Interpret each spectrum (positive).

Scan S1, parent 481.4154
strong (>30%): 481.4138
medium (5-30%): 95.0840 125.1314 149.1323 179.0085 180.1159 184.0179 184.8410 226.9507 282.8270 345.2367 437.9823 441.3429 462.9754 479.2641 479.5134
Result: Small ions: 149.1323 C11H17+, 125.1314 C9H17+. No formula scored well. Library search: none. RT 10.1 min.

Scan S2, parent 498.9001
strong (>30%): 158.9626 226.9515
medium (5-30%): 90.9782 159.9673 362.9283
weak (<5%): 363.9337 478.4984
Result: Likely inorganic or metal-containing ion. Estimated probability 0.80. RT 10.2 min.

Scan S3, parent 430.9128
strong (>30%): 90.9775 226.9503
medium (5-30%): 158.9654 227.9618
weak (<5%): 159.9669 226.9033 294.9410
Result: Likely inorganic or metal-containing ion. Estimated probability 0.80. RT 10.4 min.

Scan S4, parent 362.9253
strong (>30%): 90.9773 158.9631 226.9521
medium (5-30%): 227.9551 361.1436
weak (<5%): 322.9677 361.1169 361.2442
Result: Likely inorganic or metal-containing ion. Estimated probability 0.80. RT 10.2 min.

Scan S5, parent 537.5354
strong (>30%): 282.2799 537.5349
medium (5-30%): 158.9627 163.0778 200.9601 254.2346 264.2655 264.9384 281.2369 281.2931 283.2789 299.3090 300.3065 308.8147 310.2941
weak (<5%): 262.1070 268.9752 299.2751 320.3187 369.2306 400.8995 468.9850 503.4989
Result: Likely formula C34H68N2O2 ([M+H]+, ion C34H69N2O2+). This scan alone may not settle the call. Estimated probability 0.76. RT 10.4 min.
Ranked candidates for C34H68N2O2 [M+H]+: N-[2-(hexadecanoylamino)ethyl]hexadecanamide, CCCCCCCCCCCCCCCC(=O)NCCNC(=O)CCCCCCCCCCCCCCC: 0.31; 2-hexyl-N-[2-(2-hexyldecanoylamino)ethyl]decanamide, CCCCCCCCC(CCCCCC)C(=O)NCCNC(=O)C(CCCCCC)CCCCCCCC: 0.04; none of these: 0.65
Assigned peaks: 537.5349 precursor; 282.2799 C18H36NO+

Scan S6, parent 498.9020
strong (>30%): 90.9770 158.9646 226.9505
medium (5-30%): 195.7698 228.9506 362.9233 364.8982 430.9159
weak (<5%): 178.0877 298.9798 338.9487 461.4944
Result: Likely inorganic or metal-containing ion. Estimated probability 0.80. RT 10.2 min.

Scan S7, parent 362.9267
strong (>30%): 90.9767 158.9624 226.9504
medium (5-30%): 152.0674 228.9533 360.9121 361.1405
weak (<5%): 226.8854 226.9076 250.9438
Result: Likely inorganic or metal-containing ion. Estimated probability 0.80. RT 10.1 min.

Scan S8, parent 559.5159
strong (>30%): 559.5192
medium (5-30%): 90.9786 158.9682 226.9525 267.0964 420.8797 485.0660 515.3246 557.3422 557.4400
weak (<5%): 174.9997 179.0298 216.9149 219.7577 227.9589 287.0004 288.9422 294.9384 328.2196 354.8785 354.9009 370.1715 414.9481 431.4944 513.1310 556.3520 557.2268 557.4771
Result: Best ion formula, uncertain: C34H68N2NaO2+. This ion alone may not settle the call. RT 10.3 min.

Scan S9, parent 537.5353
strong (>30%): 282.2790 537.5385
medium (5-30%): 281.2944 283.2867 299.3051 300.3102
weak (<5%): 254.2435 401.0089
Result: [M+H]+ of C34H68N2O2; a weak lead is N-[2-(hexadecanoylamino)ethyl]hexadecanamide, CCCCCCCCCCCCCCCC(=O)NCCNC(=O)CCCCCCCCCCCCCCC or something close to it. This scan alone may not settle the call. Estimated probability 0.59. RT 10.4 min.
Ranked candidates for C34H68N2O2 [M+H]+: N-[2-(hexadecanoylamino)ethyl]hexadecanamide, CCCCCCCCCCCCCCCC(=O)NCCNC(=O)CCCCCCCCCCCCCCC: 0.59; none of these: 0.41
Assigned peaks: 537.5385 precursor; 299.3051 C18H39N2O+; 282.2790 C18H36NO+; 281.2944 C18H37N2+

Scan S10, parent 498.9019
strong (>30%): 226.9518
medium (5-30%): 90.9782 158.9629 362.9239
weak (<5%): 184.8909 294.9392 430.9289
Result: Likely inorganic or metal-containing ion. Estimated probability 0.80. RT 10.2 min.

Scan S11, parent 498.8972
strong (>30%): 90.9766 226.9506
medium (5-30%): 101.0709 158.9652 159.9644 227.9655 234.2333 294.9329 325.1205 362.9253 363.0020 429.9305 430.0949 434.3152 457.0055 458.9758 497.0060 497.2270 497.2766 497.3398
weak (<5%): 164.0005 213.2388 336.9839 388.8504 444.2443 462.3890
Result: Likely inorganic or metal-containing ion. Estimated probability 0.80. RT 10.2 min.

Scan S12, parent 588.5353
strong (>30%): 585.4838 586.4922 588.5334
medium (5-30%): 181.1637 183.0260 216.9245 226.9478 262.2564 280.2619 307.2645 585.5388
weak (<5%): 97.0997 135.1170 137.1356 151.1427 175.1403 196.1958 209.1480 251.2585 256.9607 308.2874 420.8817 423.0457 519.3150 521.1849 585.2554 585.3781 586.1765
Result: Best ion formula, uncertain: C36H71NNaO3+. This ion alone may not settle the call. RT 10.1 min.

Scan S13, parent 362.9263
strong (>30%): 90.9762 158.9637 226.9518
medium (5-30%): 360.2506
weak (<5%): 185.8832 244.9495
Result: Likely inorganic or metal-containing ion. Estimated probability 0.80. RT 10.2 min.

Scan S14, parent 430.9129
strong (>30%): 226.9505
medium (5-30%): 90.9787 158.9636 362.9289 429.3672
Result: Likely inorganic or metal-containing ion. Estimated probability 0.80. RT 10.4 min.

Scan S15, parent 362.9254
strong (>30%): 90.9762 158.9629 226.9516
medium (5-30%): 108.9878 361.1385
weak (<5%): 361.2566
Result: Likely inorganic or metal-containing ion. Estimated probability 0.80. RT 10.2 min.

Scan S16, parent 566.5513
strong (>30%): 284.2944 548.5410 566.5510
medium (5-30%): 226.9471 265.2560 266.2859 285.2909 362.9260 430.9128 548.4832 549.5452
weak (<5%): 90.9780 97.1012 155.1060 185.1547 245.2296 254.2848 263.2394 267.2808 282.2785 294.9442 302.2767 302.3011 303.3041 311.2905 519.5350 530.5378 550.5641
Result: Probably Cer 36:1;O2, C36H71NO3, as [M+H]+. Estimated probability 0.74. RT 10.1 min.
Assigned peaks: 566.5510 precursor; 548.5410 C36H70NO2+ loss of H2O; 303.3041 C22H39+; 284.2944 C18H38NO+; 282.2785 C18H36NO+; 266.2859 C18H36N+; 254.2848 C17H36N+; 185.1547 C11H21O2+; 155.1060 C9H15O2+; 97.1012 C7H13+

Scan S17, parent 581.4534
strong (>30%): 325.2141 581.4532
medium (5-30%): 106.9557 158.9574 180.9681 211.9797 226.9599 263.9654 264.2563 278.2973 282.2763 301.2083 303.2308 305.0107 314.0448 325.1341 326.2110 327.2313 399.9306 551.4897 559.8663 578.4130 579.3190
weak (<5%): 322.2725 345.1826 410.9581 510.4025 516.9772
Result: Best ion formula, uncertain: C36H62NaO4+. This scan alone may not settle the call. RT 10.2 min.

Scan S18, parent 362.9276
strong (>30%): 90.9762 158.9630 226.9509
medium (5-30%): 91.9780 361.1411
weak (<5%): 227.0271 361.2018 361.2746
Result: Likely inorganic or metal-containing ion. Estimated probability 0.80. RT 10.2 min.

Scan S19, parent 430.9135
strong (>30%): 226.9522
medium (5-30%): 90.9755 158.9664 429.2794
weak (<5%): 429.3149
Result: Likely inorganic or metal-containing ion. Estimated probability 0.80. RT 10.3 min.

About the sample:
Species: Homo sapiens
Mass spectrometer: impact
Time: day 6
Clinical group: healthy
Material: feces
Extract: ethanol-water (9:1)
Method: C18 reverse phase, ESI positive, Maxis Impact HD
Data set: Malawi Legume Study
